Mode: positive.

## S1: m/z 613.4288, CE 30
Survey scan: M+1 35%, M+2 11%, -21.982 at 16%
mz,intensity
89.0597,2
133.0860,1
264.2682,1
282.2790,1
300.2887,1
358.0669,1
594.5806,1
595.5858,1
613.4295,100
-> Composition C32H62NaO9+; not identified further. This ion alone may not settle the call. Observed at 361 s.

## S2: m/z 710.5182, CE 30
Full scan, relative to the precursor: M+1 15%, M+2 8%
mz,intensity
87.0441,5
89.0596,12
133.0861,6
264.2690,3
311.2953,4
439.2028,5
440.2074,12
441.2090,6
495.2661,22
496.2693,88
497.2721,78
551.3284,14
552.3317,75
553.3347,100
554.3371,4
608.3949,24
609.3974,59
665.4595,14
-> Neutral losses: C2H7N to 665.4595. Fragments with one fitting formula: 133.0861 C6H13O3+, 89.0596 C4H9O2+. Formula: undetermined. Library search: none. Observed at 339 s.

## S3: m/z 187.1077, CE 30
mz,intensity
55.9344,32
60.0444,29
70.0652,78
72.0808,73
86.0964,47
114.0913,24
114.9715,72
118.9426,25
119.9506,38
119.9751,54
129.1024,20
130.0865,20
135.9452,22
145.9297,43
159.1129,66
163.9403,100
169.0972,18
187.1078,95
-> Composition C8H15N2O3+; not identified further. May be an in-source fragment. The spectrum may be mixed. Observed at 77 s.

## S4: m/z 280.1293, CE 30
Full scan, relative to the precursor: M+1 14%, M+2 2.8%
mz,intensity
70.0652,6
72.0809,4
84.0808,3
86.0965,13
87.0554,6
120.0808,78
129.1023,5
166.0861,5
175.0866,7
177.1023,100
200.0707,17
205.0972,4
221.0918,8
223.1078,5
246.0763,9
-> [M+H]+ of C13H17N3O4; probably asparaginyl-phenylalanine, NC(=O)CC(N)C(=O)NC(Cc1ccccc1)C(=O)O or a near isomer. Class: Carboxylic acids and derivatives. Observed at 185 s.
Annotated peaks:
70.0652 = C4H8N+
72.0809 = C4H10N+
86.0965 = C5H12N+
87.0554 = C3H7N2O+
120.0808 = C8H10N+
129.1023 = C6H13N2O+
166.0861 = C9H12NO2+
175.0866 = C10H11N2O+
177.1023 = C10H13N2O+
200.0707 = C12H10NO2+ (loss of CH8N2O2)
205.0972 = C11H13N2O2+ (loss of C2H5NO2)
221.0918 = C11H13N2O3+ (loss of C2H5NO)
223.1078 = C11H15N2O3+ (loss of C2H3NO)
Possible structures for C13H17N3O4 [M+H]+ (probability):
asparaginyl-phenylalanine, NC(=O)CC(N)C(=O)NC(Cc1ccccc1)C(=O)O 0.90
something else 0.10

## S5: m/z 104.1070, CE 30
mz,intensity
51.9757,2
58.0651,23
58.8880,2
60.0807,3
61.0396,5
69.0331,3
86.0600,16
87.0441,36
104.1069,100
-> Composition C5H14NO+; not identified further. The spectrum may be mixed. Observed at 311 s.

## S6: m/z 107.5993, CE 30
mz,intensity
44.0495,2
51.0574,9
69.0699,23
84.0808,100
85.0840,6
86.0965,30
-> Formula: undetermined. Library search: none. Observed at 65 s.

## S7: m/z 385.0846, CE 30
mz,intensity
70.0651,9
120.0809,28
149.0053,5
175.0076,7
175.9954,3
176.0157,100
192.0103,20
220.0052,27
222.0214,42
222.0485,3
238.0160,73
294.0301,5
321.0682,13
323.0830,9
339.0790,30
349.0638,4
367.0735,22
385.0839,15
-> Neutral losses: H2O to 367.0735, CH2O2 to 339.0790, CH2O2 + H2O to 321.0682. Fragments with one fitting formula: 120.0809 C8H10N+, 70.0651 C4H8N+. Possible markers: 120.0809 (phenylalanine immonium). Candidate ion formulas, none certain: C16H15F2N2O7+ (score 0.16, explains 95%). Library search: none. Observed at 121 s.

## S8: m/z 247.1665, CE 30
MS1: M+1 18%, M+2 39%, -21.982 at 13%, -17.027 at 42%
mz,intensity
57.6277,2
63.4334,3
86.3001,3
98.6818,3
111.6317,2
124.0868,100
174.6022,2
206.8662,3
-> Ion C12H19N6+, likely [2M+H]+ of C6H9N3; structure open. This ion alone may not settle the call. Observed at 276 s.
Annotated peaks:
124.0868 = C6H10N3+

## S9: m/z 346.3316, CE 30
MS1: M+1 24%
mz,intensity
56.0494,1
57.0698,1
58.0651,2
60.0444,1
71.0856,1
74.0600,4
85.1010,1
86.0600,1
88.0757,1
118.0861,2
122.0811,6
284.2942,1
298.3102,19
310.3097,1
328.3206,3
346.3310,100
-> [M+H]+ of C20H43NO3; a weak lead is N,N-bis(2-hydroxyethyl)hexadecan-1-amine oxide, CCCCCCCCCCCCCCCC[N+]([O-])(CCO)CCO or something close to it. Class: Organonitrogen compounds. Observed at 315 s.
Annotated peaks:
56.0494 = C3H6N+
57.0698 = C4H9+
58.0651 = C3H8N+
60.0444 = C2H6NO+
71.0856 = C5H11+
74.0600 = C3H8NO+
85.1010 = C6H13+
86.0600 = C4H8NO+
88.0757 = C4H10NO+
118.0861 = C5H12NO2+
122.0811 = C4H12NO3+
298.3102 = C19H40NO+ (loss of CH4O2)
328.3206 = C20H42NO2+ (loss of H2O)
346.3310 = C20H44NO3+ precursor
Possible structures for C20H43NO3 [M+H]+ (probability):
N,N-bis(2-hydroxyethyl)hexadecan-1-amine oxide, CCCCCCCCCCCCCCCC[N+]([O-])(CCO)CCO 0.61
something else 0.39

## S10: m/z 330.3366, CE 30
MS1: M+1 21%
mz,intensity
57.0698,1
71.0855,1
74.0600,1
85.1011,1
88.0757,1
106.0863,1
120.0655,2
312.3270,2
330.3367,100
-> Composition C20H44NO2+; not identified further. Observed at 314 s.
Annotated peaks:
57.0698 = C4H9+
71.0855 = C5H11+
85.1011 = C6H13+
330.3367 = C20H44NO2+ precursor

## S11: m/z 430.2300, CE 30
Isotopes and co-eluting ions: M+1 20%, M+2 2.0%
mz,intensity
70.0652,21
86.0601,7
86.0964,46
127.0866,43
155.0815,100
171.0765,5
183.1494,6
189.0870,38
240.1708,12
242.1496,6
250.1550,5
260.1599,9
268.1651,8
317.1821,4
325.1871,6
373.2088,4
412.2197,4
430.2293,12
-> Ion C18H32N5O7+, likely [M+H]+ of C18H31N5O7; structure open. Class: Polypeptides. Observed at 179 s.
Annotated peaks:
70.0652 = C4H8N+
86.0601 = C4H8NO+
86.0964 = C5H12N+
127.0866 = C6H11N2O+
155.0815 = C7H11N2O2+
171.0765 = C7H11N2O3+
183.1494 = C10H19N2O+
189.0870 = C7H13N2O4+
240.1708 = C12H22N3O2+
242.1496 = C11H20N3O3+
250.1550 = C13H20N3O2+
260.1599 = C11H22N3O4+
268.1651 = C13H22N3O3+
325.1871 = C15H25N4O4+
430.2293 = C18H32N5O7+ precursor
Possible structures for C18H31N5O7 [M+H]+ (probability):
CC(C)CC(NC(=O)C1CCCN1C(=O)CN)C(=O)NCC(=O)NC(CO)C(=O)O 0.07
CCC(C)C(NC(=O)C1CCCN1C(=O)CN)C(=O)NCC(=O)NC(CO)C(=O)O 0.04
something else 0.89

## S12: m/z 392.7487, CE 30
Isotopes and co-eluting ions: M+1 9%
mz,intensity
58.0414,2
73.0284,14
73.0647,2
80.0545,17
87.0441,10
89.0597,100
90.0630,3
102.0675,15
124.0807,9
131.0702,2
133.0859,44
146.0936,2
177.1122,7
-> Reads as multiply charged ion. This ion alone may not settle the call. Observed at 225 s.

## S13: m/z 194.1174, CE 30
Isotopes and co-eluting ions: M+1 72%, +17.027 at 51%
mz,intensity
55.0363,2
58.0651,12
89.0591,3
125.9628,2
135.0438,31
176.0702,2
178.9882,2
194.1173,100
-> Neutral losses: C3H9N to 135.0438. Fragments with one fitting formula: 58.0651 C3H8N+. Formula: undetermined. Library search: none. Observed at 319 s.

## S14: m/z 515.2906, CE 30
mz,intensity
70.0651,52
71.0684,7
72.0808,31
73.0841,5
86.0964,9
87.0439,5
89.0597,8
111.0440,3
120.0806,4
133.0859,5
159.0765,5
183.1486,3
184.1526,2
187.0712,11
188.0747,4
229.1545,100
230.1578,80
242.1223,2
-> Composition C23H40N5O8+; not identified further. What was isolated is the M+1 isotope of that ion. Observed at 213 s.

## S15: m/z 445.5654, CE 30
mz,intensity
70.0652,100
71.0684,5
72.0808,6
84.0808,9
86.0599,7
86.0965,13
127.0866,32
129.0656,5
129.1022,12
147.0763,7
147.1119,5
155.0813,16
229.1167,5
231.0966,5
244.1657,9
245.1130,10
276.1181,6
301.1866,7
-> Fragments with one fitting formula: 155.0813 C7H11N2O2+, 147.0763 C5H11N2O3+, 129.1022 C6H13N2O+, 127.0866 C6H11N2O+, 86.0965 C5H12N+, 86.0599 C4H8NO+, 84.0808 C5H10N+, 72.0808 C4H10N+, 70.0652 C4H8N+. Possible markers: 70.0652 (proline immonium). Formula: undetermined. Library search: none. The spectrum may be mixed. Observed at 164 s.

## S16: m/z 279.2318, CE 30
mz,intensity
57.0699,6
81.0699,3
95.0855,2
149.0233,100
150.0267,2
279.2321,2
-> Composition C18H31O2+; not identified further. A better scan would help confirm this. Much of the strong signal is not assigned to this ion. The spectrum may be mixed. Observed at 360 s.

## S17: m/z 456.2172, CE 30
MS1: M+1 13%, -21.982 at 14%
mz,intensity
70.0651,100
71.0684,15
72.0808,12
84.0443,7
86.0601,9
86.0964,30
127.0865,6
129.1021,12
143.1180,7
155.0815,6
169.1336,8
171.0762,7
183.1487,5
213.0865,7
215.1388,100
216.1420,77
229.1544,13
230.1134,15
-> Composition C20H31N4O8+; not identified further. What was isolated is the M+1 isotope of that ion. Observed at 199 s.

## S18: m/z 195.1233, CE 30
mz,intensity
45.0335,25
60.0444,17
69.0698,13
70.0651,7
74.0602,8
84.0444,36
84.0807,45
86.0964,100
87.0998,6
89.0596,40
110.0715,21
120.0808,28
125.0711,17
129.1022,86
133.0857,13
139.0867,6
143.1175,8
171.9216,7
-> Fragments with one fitting formula: 139.0867 C7H11N2O+, 133.0857 C6H13O3+, 129.1022 C6H13N2O+, 125.0711 C6H9N2O+, 120.0808 C8H10N+, 110.0715 C5H8N3+, 89.0596 C4H9O2+, 86.0964 C5H12N+, 84.0807 C5H10N+, 84.0444 C4H6NO+, 74.0602 C3H8NO+, 70.0651 C4H8N+, 60.0444 C2H6NO+, 45.0335 C2H5O+. Possible markers: 120.0808 (phenylalanine immonium), 110.0715 (histidine immonium), 89.0596 (polyethylene glycol unit). Formula: undetermined. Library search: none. The spectrum may be mixed. Observed at 106 s.

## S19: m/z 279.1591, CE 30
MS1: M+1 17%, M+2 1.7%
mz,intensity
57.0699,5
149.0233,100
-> [M+H]+ of C16H22O4; a weak lead is Dibutyl phthalate, CCCCOC(=O)c1ccccc1C(=O)OCCCC or something close to it. Class: Benzene and substituted derivatives. Observed at 360 s.
Annotated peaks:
57.0699 = C4H9+
149.0233 = C8H5O3+
Possible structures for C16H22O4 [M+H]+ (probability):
Dibutyl phthalate, CCCCOC(=O)c1ccccc1C(=O)OCCCC 0.41
Diisobutyl phthalate, CC(C)COC(=O)c1ccccc1C(=O)OCC(C)C 0.05
something else 0.54

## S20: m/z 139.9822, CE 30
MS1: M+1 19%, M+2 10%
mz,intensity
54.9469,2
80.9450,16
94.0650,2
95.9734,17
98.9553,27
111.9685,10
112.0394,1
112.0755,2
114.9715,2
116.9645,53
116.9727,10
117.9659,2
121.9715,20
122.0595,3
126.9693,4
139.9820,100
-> Reads as inorganic or metal-containing ion. Observed at 130 s.

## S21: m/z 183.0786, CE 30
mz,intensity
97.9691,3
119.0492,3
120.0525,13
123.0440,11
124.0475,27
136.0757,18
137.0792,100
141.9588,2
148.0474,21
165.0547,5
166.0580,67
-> Formula: undetermined. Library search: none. The spectrum may be mixed. Observed at 63 s.

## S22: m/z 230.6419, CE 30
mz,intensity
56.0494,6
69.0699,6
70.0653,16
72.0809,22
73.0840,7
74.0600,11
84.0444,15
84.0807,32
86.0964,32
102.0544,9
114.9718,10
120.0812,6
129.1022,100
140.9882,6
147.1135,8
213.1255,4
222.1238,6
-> Formula: undetermined. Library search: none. Observed at 145 s.

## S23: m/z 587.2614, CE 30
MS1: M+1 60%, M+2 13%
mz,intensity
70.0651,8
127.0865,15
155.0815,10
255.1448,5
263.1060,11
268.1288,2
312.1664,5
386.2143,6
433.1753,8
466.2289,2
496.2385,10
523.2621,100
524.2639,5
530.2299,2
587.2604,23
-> Fragments with one fitting formula: 155.0815 C7H11N2O2+, 127.0865 C6H11N2O+, 70.0651 C4H8N+. Formula: undetermined. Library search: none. Observed at 80 s.

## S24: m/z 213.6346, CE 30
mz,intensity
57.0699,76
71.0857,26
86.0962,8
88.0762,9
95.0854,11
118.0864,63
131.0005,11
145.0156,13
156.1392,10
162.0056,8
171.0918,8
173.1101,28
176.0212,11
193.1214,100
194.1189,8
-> Formula: undetermined. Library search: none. Observed at 285 s.

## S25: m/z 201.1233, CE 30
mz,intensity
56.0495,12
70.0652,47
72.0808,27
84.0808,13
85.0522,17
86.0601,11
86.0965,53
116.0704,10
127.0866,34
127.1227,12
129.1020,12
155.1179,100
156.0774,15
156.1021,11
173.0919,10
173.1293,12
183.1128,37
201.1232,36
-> Ion C9H17N2O3+, likely [M+H]+ of C9H16N2O3; structure open. The spectrum may be mixed. Observed at 94 s.
Annotated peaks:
56.0495 = C3H6N+
70.0652 = C4H8N+
72.0808 = C4H10N+
84.0808 = C5H10N+
86.0601 = C4H8NO+
86.0965 = C5H12N+
116.0704 = C5H10NO2+ (loss of C4H7NO)
127.0866 = C6H11N2O+ (loss of C3H6O2)
127.1227 = C7H15N2+ (loss of C2H2O3)
129.1020 = C6H13N2O+ (loss of C3H4O2)
155.1179 = C8H15N2O+ (loss of CH2O2)
156.1021 = C8H14NO2+ (loss of CH3NO)
173.0919 = C7H13N2O3+ (loss of C2H4)
173.1293 = C8H17N2O2+ (loss of CO)
183.1128 = C9H15N2O2+ (loss of H2O)
201.1232 = C9H17N2O3+ precursor
Possible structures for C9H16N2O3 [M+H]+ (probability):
3-[(1R)-1-hydroxyethyl]-6-propan-2-ylpiperazine-2,5-dione, CC(C)C1NC(=O)C(C(C)O)NC1=O 0.41
something else 0.59

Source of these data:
Species: Lacticaseibacillus casei
Mass spectrometer: Thermo Orbitrap Exploris 120
Treatment: hydrogen peroxide oxidative stress
Method: positive ion mode, reversed phase
Medium: MRS
Dose: 1.5 mM
Material: bacterial cells
Genotype: evolved strain
Time: 2 hours
Title: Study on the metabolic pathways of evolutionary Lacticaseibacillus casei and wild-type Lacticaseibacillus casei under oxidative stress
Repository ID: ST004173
